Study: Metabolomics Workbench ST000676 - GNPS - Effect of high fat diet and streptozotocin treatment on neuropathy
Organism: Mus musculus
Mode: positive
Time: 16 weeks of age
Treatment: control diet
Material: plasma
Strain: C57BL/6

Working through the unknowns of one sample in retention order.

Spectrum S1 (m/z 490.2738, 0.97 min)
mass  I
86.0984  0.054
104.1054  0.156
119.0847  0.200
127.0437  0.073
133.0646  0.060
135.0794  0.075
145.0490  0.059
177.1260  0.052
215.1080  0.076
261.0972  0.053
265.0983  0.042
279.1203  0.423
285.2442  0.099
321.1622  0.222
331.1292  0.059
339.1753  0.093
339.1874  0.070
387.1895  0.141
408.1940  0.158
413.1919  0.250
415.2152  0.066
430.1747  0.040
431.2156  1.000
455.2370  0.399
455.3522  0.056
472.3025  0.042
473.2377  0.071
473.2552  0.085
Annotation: Mass differences fit H2O + NH3 to 455.2370. Small ions: 119.0847 C9H11+. No confident formula. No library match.

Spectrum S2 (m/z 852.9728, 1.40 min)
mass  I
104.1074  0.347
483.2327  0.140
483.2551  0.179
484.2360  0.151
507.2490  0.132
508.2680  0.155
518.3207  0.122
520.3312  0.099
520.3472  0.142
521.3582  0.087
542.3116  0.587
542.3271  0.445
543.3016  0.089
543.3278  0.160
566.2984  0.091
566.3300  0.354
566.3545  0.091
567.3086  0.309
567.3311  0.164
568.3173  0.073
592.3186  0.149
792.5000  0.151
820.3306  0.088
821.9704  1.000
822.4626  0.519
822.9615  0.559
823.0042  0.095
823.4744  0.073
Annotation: Mass differences fit CH2O to 822.9615. Small ions: 104.1074 C5H14NO+. Commonly read as 104.1074 (choline), though other structures fit. No confident formula. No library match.

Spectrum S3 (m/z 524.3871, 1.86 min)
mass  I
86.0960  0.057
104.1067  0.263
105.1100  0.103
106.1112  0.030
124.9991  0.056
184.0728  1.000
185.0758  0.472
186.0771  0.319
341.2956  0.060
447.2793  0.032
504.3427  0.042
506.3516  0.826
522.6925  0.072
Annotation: Small ions: 104.1067 C5H14NO+, 86.0960 C5H12N+. Commonly read as 104.1067 (choline), though other structures fit. No confident formula. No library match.

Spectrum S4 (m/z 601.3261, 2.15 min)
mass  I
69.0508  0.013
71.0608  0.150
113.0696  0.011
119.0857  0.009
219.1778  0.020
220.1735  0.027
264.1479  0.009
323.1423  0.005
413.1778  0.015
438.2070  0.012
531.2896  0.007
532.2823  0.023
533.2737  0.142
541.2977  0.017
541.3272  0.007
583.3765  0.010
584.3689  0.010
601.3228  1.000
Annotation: Small ions: 119.0857 C9H11+, 71.0608 C3H7N2+. No confident formula. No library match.

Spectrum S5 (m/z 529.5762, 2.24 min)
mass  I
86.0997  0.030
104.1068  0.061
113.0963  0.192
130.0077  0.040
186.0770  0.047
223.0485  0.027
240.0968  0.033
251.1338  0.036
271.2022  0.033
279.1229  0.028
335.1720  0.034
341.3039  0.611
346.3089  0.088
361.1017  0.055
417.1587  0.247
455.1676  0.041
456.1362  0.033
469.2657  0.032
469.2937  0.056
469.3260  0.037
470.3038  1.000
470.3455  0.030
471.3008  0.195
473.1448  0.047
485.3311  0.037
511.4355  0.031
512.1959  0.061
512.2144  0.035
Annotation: Small ions: 113.0963 C7H13O+, 104.1068 C5H14NO+. No confident formula. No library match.

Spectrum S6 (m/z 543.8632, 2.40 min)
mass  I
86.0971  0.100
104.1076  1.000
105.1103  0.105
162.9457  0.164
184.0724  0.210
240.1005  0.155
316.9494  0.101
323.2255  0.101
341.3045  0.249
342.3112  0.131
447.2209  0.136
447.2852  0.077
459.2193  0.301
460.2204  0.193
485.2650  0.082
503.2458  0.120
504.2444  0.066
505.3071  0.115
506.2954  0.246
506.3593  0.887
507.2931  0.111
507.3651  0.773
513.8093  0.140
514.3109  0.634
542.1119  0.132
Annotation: Small ions: 104.1076 C5H14NO+, 86.0971 C5H12N+. Commonly read as 104.1076 (choline), though other structures fit. No confident formula. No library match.

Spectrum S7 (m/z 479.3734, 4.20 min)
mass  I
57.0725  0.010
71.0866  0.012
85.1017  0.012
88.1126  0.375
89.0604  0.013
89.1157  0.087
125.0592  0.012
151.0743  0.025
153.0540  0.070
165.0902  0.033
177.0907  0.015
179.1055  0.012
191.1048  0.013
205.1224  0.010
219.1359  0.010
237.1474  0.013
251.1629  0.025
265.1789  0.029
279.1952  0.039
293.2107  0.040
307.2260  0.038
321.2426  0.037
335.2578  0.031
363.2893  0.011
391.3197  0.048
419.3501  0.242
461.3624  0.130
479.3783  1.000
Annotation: Mass differences fit H2O to 461.3624, C2H4O2 to 419.3501. Small ions: 88.1126 C5H14N+. No confident formula. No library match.

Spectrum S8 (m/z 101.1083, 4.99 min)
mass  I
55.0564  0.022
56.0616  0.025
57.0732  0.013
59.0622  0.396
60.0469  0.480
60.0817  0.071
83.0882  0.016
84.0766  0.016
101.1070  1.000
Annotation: Mass differences fit C3H6 to 59.0622. Small ions: 60.0817 C3H10N+. No confident formula. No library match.

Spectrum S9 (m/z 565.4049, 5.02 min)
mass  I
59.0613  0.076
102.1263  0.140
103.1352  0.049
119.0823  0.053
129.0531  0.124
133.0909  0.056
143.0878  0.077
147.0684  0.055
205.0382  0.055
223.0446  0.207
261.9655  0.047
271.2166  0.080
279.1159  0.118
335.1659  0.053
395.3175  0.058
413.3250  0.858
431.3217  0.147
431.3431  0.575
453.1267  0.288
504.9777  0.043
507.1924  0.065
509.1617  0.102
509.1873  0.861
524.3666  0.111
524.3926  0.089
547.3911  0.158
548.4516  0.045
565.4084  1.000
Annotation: Mass differences fit H2O to 547.3911. Small ions: 59.0613 C2H7N2+. No confident formula. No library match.

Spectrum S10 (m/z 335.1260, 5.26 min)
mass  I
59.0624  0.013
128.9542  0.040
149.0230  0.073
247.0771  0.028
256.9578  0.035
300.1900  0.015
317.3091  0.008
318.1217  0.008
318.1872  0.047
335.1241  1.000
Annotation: Ion formula C19H20NaO4+; adduct and structure open. Another ion of the same compound would help confirm this.

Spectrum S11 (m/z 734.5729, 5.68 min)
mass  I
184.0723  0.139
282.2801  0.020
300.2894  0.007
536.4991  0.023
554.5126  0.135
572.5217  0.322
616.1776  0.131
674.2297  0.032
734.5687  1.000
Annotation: Mass differences fit C6H10O5 to 572.5217. Tentative formulas, best first: C47H76NO5+, score 0.24. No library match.

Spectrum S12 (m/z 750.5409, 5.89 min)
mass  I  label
184.0722  1.000  C5H15NO4P+
609.4769  0.036
609.5004  0.039
691.4808  0.037
692.5433  0.052
703.5771  0.630
704.5746  0.053
704.5999  0.044
722.5451  0.071  C42H77NO6P+
723.0546  0.104
723.5730  0.059
748.1562  0.034
748.1923  0.049
Annotation: Tentative composition C43H77NO7P+.

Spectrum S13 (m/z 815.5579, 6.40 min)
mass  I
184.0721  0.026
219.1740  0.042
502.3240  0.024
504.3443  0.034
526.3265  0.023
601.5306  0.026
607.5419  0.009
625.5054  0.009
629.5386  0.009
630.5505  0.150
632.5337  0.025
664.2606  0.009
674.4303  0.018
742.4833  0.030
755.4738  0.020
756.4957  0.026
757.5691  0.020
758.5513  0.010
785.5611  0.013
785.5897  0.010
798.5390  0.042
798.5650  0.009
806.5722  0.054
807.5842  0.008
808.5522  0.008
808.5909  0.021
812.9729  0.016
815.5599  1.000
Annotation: Tentative composition C46H81NaO8P+. Another ion of the same compound would help confirm this.

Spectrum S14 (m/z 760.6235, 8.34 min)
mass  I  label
184.0719  0.332  C5H15NO4P+
619.6000  1.000  C41H79O3+
Annotation: Ion formula C43H87NO7P+; adduct and structure open.

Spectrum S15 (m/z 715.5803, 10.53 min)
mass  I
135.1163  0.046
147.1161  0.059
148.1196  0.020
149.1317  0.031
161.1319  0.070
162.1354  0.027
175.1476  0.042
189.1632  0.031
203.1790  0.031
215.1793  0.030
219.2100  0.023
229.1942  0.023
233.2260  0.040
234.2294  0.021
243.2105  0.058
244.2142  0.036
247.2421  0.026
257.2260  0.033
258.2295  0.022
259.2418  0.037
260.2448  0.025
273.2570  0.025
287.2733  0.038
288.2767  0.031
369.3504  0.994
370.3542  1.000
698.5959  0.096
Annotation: Small ions: 161.1319 C12H17+, 147.1161 C11H15+. No confident formula. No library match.
